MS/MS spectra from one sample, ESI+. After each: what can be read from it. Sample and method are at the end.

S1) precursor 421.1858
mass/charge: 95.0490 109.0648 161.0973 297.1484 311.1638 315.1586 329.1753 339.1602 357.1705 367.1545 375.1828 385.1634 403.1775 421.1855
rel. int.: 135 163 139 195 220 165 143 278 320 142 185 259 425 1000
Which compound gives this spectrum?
Small ions: 109.0648 C7H9O+, 95.0490 C6H7O+. Retention time: 5.9 min.

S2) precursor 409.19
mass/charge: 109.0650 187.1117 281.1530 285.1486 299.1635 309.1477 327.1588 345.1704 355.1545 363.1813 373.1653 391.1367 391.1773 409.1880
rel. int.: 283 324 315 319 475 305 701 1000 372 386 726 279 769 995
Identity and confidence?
Reads as calcium adduct ion (CaC17H36NO5Cl+). Confidence 0.65. Retention time: 5.9 min.

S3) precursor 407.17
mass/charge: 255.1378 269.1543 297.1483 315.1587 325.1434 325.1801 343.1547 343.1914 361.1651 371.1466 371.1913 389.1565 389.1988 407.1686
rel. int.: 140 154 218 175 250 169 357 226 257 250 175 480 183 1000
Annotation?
Unassigned. Retention time: 5.9 min.

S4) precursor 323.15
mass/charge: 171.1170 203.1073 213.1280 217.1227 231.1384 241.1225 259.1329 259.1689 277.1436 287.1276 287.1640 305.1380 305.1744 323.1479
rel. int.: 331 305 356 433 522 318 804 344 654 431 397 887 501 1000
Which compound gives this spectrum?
Small ions: 171.1170 C13H15+. Retention time: 5.9 min.

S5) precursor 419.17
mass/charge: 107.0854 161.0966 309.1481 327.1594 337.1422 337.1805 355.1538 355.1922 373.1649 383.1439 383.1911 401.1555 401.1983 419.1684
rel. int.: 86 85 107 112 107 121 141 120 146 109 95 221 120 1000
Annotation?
Small ions: 107.0854 C8H11+. Retention time: 5.9 min.

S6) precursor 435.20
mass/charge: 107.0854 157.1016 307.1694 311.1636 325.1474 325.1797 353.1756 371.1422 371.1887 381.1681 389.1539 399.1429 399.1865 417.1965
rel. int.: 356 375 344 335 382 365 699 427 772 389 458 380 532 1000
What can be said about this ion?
Small ions: 107.0854 C8H11+. Retention time: 6.0 min.

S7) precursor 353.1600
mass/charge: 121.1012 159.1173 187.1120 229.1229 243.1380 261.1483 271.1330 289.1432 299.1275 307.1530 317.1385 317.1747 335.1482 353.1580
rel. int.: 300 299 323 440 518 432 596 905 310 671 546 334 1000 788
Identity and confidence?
Small ions: 159.1173 C12H15+, 121.1012 C9H13+. Retention time: 6.0 min.

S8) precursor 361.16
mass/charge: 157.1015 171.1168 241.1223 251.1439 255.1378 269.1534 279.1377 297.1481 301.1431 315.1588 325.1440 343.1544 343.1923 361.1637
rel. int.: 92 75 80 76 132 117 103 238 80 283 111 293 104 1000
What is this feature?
Small ions: 171.1168 C13H15+. Retention time: 6.0 min.

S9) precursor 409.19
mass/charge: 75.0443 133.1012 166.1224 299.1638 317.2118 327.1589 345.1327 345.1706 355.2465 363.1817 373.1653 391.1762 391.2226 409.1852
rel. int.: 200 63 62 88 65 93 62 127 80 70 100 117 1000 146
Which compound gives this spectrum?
Reads as calcium adduct ion (CaC17H36NO5Cl+). This scan alone may not settle the call. Confidence 0.79. Retention time: 6.0 min.

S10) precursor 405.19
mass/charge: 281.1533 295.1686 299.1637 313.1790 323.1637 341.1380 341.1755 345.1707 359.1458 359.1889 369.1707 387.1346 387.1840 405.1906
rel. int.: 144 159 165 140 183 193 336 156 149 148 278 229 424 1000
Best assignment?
No annotation. Retention time: 6.0 min.

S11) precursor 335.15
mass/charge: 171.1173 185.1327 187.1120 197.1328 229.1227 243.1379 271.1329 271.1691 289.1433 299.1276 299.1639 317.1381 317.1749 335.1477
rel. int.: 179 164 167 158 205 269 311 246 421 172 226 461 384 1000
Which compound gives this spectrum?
Small ions: 171.1173 C13H15+. Retention time: 6.1 min.

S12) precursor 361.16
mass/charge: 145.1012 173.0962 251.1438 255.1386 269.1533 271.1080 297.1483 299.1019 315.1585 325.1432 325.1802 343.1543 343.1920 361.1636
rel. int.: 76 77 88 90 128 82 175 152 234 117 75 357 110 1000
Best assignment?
Reads as calcium adduct ion (CaC15H31NO4S+). Confidence 0.54. Retention time: 6.1 min.

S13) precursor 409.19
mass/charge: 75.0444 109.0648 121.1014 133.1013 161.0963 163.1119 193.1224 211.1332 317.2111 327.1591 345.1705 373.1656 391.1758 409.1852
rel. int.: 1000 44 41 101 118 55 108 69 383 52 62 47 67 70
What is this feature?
Reads as calcium adduct ion (CaC17H36NO5Cl+). This scan alone may not settle the call. Confidence 0.79. Retention time: 6.1 min.

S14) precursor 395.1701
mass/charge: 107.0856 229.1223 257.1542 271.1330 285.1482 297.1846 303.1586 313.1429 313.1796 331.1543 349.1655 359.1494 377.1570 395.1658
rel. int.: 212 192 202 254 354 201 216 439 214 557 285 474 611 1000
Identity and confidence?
Small ions: 107.0856 C8H11+. Retention time: 6.1 min.

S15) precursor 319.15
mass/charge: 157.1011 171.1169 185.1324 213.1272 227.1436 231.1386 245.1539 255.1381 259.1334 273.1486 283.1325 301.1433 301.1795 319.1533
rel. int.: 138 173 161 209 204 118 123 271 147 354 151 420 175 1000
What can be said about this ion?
No annotation. Retention time: 6.1 min.

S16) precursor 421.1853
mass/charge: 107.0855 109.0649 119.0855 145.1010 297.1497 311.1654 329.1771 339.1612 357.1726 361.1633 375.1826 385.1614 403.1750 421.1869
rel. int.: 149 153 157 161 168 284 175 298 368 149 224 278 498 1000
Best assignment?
Small ions: 119.0855 C9H11+, 109.0649 C7H9O+, 107.0855 C8H11+. Retention time: 6.1 min.

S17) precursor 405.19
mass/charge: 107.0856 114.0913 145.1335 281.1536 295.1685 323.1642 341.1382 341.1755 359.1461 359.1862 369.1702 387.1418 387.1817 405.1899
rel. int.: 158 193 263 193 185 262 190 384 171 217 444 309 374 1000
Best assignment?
Small ions: 145.1335 C7H17N2O+, 114.0913 C6H12NO+, 107.0856 C8H11+. Retention time: 6.2 min.

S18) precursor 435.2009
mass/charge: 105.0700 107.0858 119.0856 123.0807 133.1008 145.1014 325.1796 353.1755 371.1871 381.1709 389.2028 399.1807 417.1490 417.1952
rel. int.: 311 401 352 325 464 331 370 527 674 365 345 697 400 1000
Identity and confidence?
Small ions: 123.0807 C8H11O+, 119.0856 C9H11+, 107.0858 C8H11+, 105.0700 C8H9+. Retention time: 6.2 min.

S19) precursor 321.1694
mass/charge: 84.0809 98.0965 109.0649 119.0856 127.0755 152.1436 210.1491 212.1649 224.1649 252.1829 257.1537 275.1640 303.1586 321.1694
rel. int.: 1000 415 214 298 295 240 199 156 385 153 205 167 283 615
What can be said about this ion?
Small ions: 152.1436 C10H18N+, 127.0755 C7H11O2+, 119.0856 C9H11+, 109.0649 C7H9O+, 98.0965 C6H12N+, 84.0809 C5H10N+. Commonly read as 84.0809 (lysine or pipecolate immonium), though other structures fit. Retention time: 6.2 min.

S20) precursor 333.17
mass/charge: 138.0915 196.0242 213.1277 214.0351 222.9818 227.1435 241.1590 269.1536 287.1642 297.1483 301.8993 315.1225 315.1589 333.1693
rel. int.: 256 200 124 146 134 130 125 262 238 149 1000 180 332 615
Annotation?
Small ions: 138.0915 C8H12NO+. Retention time: 6.2 min.

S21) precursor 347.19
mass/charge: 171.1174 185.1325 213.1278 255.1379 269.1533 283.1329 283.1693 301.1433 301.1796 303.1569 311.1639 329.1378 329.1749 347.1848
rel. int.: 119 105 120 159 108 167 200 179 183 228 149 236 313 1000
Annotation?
Small ions: 171.1174 C13H15+. Retention time: 6.2 min.

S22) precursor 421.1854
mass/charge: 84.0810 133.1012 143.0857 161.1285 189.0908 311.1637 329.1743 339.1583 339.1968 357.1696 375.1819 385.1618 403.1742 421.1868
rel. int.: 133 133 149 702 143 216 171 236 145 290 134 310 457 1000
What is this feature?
Small ions: 161.1285 C7H17N2O2+, 143.0857 C11H11+, 84.0810 C5H10N+. Commonly read as 84.0810 (lysine or pipecolate immonium), though other structures fit. Retention time: 6.3 min.

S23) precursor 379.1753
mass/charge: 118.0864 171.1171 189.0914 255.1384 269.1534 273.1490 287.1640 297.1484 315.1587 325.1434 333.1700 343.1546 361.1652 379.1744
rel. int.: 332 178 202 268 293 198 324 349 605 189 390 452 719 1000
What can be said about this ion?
Small ions: 171.1171 C13H15+, 118.0864 C5H12NO2+. Retention time: 6.3 min.

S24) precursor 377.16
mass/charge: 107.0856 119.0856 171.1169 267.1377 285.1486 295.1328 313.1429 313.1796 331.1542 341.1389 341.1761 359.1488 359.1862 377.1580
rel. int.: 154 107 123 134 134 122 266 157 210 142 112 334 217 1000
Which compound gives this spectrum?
Small ions: 171.1169 C13H15+, 119.0856 C9H11+, 107.0856 C8H11+. Retention time: 6.3 min.

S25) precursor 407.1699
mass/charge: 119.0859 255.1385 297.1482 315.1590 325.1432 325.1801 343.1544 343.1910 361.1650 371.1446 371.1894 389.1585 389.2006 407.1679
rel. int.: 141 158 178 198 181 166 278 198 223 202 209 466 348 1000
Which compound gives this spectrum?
Small ions: 119.0859 C9H11+. Retention time: 6.3 min.

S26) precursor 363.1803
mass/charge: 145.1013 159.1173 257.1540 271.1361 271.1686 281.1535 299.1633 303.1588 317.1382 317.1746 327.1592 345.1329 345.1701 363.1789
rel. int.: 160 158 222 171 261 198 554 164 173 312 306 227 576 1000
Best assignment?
Small ions: 159.1173 C12H15+. Retention time: 6.3 min.

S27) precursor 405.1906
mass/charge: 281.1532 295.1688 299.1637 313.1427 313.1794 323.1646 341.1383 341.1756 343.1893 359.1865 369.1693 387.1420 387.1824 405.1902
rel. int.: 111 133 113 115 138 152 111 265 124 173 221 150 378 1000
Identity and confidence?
No confident match or formula. Retention time: 6.3 min.

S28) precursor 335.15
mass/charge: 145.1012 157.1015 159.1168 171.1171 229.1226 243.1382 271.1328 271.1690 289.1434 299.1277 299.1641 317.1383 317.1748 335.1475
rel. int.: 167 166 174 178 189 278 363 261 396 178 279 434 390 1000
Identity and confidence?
Small ions: 171.1171 C13H15+, 159.1168 C12H15+. Retention time: 6.3 min.

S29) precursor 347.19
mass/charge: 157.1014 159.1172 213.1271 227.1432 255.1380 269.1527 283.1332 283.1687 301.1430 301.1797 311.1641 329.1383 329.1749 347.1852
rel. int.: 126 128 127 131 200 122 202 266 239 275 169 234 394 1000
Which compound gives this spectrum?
Small ions: 159.1172 C12H15+. Retention time: 6.3 min.

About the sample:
Source given for the study: environmental samples
Acquired on: Q Exactive
Sample metadata: method: C18 reverse phase, positive ESI, Q Exactive; material: seawater dissolved organic matter; extract: PPL solid-phase extraction, methanol elution
Study: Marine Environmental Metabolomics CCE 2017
